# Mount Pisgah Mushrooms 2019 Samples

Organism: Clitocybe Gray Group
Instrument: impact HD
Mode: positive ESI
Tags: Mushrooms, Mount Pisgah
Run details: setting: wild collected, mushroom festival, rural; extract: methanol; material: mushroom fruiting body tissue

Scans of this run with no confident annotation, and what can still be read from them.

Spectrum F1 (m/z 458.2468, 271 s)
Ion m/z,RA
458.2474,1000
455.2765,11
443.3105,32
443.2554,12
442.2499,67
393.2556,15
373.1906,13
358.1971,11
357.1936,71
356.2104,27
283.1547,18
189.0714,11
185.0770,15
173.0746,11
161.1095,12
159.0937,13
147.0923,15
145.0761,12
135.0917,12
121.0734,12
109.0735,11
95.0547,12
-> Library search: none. No confident formula. Fragments with one fitting formula: 145.0761 C9H9N2+, 135.0917 C8H11N2+.

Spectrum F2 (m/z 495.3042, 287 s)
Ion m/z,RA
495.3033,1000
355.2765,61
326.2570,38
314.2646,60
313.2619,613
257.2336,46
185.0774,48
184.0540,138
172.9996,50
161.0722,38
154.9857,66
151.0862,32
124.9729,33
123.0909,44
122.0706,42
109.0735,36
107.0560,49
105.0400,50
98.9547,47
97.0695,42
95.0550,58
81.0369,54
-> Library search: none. No confident formula. Fragments with one fitting formula: 123.0909 C7H11N2+, 122.0706 C6H8N3+.

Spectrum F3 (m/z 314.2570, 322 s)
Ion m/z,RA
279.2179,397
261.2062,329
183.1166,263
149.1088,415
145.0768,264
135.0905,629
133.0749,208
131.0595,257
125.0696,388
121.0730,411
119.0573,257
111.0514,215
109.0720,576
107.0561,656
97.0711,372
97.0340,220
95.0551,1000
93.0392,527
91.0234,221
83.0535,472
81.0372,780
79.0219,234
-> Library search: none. No confident formula.
